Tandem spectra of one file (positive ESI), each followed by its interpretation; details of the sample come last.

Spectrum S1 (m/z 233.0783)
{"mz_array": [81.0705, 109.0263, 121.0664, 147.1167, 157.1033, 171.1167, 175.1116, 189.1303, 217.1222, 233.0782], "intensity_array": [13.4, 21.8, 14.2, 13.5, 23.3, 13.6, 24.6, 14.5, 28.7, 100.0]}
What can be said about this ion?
Best ion formula, uncertain: C11H14NaO4+. A better scan would help confirm this. Retention time: 183 s.

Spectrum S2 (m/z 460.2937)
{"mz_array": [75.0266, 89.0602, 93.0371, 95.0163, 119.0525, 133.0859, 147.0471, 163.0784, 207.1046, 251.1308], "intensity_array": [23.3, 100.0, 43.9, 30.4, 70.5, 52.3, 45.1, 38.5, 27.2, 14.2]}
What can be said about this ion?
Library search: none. No formula scored well. Fragments with one fitting formula: 133.0859 C6H13O3+, 89.0602 C4H9O2+. Commonly read as 133.0859 (polyethylene glycol unit), 89.0602 (polyethylene glycol unit), though other structures fit. Retention time: 184 s.

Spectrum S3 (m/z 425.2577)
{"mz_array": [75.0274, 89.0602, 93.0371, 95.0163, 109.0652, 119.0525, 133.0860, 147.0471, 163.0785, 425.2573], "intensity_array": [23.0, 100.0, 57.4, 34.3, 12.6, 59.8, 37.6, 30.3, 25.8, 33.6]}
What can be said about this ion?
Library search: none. No formula scored well. Fragments with one fitting formula: 133.0860 C6H13O3+, 109.0652 C7H9O+, 89.0602 C4H9O2+. Commonly read as 133.0860 (polyethylene glycol unit), 89.0602 (polyethylene glycol unit), though other structures fit. Retention time: 184 s.

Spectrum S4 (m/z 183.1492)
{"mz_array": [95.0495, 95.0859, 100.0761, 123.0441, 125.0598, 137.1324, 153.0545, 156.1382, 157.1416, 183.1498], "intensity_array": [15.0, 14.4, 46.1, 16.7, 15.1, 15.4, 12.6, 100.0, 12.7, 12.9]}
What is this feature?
Ion C10H19N2O+, likely [M+H]+ of C10H18N2O; structure open. Confidence 0.81. Retention time: 182 s.
Annotated peaks: 95.0495 C6H7O+ (loss of C4H12N2); 95.0859 C7H11+ (loss of C3H8N2O); 100.0761 C5H10NO+ (loss of C5H9N); 156.1382 C9H18NO+ (loss of HCN); 183.1498 precursor

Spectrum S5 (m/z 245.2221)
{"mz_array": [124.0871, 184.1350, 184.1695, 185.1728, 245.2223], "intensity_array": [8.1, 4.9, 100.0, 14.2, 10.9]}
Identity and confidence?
Ion C13H29N2O2+, likely [M+H]+ of C13H28N2O2; structure open. A better scan would help confirm this. Confidence 0.85. Retention time: 182 s.
Annotated peaks: 184.1695 C11H22NO+ (loss of C2H7NO); 245.2223 precursor
Structure candidates for C13H28N2O2 [M+H]+, most likely first: N,N-dimethyl-3-(octanoylamino)propan-1-amine oxide, CCCCCCCC(=O)NCCC[N+](C)(C)[O-], p=0.41; none of these, p=0.59

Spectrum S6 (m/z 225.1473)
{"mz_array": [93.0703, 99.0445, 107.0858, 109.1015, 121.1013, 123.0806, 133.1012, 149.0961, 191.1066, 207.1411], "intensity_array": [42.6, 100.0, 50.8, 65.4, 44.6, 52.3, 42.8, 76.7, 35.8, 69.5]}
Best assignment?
Ion C13H21O3+, likely [M+H]+ of C13H20O3; structure open. Confidence 0.88. Retention time: 183 s.
Annotated peaks: 93.0703 C7H9+; 99.0445 C5H7O2+; 107.0858 C8H11+; 109.1015 C8H13+; 121.1013 C9H13+; 123.0806 C8H11O+; 133.1012 C10H13+ (loss of C3H8O3); 149.0961 C10H13O+ (loss of C3H8O2); 191.1066 C12H15O2+ (loss of CH6O)

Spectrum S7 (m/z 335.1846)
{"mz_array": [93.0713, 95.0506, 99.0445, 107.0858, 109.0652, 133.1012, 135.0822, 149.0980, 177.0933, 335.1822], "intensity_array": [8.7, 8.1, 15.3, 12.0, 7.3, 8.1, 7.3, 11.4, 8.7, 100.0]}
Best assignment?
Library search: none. No formula scored well. Fragments with one fitting formula: 133.1012 C10H13+, 109.0652 C7H9O+, 107.0858 C8H11+, 99.0445 C5H7O2+. Retention time: 182 s.

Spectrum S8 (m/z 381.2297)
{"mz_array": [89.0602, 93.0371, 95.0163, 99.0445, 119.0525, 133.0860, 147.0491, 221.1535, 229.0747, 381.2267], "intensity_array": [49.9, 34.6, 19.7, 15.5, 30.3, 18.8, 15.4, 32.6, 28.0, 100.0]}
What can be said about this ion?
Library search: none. Ranked ion formulas (unconfirmed): C18H37O6S+ (score 0.09, explains 67%). Fragments with one fitting formula: 133.0860 C6H13O3+, 99.0445 C5H7O2+, 89.0602 C4H9O2+. Commonly read as 133.0860 (polyethylene glycol unit), 89.0602 (polyethylene glycol unit), though other structures fit. Retention time: 181 s.

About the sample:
Listed for the study as a whole: Homo sapiens, environmental samples
MS platform: Orbitrap (Q-Exactive)
Preparation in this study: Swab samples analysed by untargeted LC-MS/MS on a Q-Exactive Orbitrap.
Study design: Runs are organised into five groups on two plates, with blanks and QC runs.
Run details: material: swab
